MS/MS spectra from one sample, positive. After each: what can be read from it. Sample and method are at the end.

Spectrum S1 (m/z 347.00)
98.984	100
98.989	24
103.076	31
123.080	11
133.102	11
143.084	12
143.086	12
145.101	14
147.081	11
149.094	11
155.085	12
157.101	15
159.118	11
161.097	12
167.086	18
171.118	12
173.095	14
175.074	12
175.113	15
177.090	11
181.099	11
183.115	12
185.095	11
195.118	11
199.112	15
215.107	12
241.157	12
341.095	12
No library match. No formula scored well. By mass alone: 143.086 C11H11+. Eluted at 636 s.

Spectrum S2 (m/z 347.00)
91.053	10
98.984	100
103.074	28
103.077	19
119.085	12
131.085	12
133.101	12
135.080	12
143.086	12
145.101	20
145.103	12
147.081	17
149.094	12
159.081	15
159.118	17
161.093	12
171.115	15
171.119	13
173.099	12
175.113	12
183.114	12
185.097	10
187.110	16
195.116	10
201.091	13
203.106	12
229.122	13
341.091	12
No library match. No formula scored well. By mass alone: 143.086 C11H11+. Eluted at 634 s.

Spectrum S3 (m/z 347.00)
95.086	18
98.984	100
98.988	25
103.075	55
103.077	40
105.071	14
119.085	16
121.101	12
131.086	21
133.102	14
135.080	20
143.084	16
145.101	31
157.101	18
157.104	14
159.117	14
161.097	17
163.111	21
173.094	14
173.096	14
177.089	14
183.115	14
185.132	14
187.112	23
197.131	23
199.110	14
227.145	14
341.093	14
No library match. No formula scored well. By mass alone: 121.101 C9H13+, 103.075 C5H11O2+, 95.086 C7H11+. Eluted at 633 s.

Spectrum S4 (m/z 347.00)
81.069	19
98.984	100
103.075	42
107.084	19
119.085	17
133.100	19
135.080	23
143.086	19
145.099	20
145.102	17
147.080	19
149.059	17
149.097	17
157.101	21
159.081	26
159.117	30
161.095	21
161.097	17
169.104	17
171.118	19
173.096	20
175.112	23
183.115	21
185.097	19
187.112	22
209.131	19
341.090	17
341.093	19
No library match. No formula scored well. By mass alone: 143.086 C11H11+, 103.075 C5H11O2+. Eluted at 633 s.

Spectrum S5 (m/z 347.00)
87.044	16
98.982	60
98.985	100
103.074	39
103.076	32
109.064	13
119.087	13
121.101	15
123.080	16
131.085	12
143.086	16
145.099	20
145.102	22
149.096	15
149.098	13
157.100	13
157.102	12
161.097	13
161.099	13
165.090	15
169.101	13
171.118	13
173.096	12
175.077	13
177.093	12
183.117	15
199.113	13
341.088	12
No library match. No formula scored well. By mass alone: 143.086 C11H11+, 121.101 C9H13+. Eluted at 633 s.

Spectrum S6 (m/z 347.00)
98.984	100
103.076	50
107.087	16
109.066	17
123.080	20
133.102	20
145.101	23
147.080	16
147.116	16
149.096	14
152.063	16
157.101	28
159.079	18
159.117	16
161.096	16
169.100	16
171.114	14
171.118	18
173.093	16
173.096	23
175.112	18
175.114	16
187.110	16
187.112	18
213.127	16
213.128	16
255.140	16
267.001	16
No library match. No formula scored well. Eluted at 635 s.

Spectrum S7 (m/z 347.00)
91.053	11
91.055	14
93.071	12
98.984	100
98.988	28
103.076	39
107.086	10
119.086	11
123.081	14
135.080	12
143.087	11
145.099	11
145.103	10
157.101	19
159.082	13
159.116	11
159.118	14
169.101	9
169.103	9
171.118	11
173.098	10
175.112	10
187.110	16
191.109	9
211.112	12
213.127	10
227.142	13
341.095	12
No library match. No formula scored well. By mass alone: 123.081 C8H11O+, 119.086 C9H11+. Eluted at 635 s.

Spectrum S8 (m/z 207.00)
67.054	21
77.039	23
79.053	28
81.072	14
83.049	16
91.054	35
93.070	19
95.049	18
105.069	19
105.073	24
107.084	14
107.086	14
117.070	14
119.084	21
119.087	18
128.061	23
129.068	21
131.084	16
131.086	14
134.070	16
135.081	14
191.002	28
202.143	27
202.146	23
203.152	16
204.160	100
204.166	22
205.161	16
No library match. No formula scored well. Eluted at 631 s.

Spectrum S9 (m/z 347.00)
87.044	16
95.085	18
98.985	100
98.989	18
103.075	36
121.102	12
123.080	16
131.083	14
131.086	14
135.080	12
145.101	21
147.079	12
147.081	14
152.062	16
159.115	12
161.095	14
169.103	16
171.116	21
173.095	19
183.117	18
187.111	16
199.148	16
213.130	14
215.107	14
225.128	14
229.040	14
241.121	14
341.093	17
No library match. No formula scored well. By mass alone: 131.086 C10H11+. Eluted at 636 s.

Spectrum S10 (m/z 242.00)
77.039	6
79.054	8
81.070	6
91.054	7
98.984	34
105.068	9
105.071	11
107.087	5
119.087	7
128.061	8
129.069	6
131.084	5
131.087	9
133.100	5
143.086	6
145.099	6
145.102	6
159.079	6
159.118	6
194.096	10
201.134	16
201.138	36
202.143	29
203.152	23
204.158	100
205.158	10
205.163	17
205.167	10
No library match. No formula scored well. Eluted at 635 s.

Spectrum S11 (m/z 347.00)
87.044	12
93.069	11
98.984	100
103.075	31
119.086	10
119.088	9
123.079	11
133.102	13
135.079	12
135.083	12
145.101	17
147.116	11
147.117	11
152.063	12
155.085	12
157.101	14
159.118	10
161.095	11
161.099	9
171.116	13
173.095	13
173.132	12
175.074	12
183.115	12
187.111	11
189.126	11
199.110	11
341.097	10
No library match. No formula scored well. By mass alone: 119.086 C9H11+, 103.075 C5H11O2+. Eluted at 635 s.

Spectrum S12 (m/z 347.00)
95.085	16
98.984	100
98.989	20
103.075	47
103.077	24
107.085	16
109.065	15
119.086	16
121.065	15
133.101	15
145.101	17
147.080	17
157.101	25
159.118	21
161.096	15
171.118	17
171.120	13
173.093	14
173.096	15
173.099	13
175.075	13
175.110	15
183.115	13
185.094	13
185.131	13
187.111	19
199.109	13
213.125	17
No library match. No formula scored well. By mass alone: 121.065 C8H9O+, 119.086 C9H11+, 109.065 C7H9O+, 107.085 C8H11+. Eluted at 632 s.

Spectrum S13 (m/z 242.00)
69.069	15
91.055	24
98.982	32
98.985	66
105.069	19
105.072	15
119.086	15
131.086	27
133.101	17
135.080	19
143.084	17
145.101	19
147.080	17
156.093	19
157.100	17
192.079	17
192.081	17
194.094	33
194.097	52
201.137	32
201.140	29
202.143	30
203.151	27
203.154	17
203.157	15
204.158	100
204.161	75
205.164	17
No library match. No formula scored well. Eluted at 636 s.

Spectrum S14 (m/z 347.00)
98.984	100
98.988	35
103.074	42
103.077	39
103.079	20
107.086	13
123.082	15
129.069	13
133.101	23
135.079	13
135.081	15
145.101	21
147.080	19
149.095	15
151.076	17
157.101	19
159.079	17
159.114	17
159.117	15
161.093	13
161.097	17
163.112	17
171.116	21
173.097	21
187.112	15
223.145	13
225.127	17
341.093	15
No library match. No formula scored well. Eluted at 632 s.

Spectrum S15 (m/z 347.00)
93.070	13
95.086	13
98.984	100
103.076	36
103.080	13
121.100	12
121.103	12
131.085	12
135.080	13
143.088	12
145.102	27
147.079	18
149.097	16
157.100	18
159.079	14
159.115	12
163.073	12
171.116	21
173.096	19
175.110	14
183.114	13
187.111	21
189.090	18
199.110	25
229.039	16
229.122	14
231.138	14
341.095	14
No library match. No formula scored well. By mass alone: 95.086 C7H11+, 93.070 C7H9+. Eluted at 631 s.

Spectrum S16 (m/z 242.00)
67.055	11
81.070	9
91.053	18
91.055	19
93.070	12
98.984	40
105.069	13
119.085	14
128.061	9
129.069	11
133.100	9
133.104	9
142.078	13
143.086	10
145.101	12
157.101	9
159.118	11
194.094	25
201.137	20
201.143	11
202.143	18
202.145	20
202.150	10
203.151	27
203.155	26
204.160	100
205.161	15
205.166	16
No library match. No formula scored well. Eluted at 636 s.

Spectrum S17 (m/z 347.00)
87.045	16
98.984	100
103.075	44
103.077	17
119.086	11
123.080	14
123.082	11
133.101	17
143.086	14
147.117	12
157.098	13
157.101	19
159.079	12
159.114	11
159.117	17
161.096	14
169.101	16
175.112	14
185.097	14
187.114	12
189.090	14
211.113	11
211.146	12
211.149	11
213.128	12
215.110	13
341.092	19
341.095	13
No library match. No formula scored well. By mass alone: 143.086 C11H11+, 119.086 C9H11+, 103.075 C5H11O2+, 87.045 C4H7O2+. Eluted at 634 s.

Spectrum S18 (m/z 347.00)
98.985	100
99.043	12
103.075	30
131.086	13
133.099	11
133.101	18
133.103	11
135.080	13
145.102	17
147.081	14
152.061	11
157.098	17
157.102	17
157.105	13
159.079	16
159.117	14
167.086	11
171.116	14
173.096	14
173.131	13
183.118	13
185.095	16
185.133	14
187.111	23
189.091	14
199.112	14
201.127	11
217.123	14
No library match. No formula scored well. By mass alone: 103.075 C5H11O2+. Eluted at 632 s.

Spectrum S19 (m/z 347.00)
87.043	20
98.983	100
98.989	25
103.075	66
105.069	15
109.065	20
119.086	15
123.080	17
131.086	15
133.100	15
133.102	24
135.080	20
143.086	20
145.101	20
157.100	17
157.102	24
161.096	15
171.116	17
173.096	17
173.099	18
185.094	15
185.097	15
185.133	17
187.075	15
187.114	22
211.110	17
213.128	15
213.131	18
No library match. No formula scored well. By mass alone: 143.086 C11H11+, 131.086 C10H11+, 119.086 C9H11+, 109.065 C7H9O+, 103.075 C5H11O2+. Eluted at 631 s.

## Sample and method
Source given for the study: Water
Preparation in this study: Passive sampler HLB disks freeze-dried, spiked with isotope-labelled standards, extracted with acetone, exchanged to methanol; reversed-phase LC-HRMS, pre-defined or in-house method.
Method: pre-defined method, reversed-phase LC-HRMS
Material: drinking water passive sampler extract
Repository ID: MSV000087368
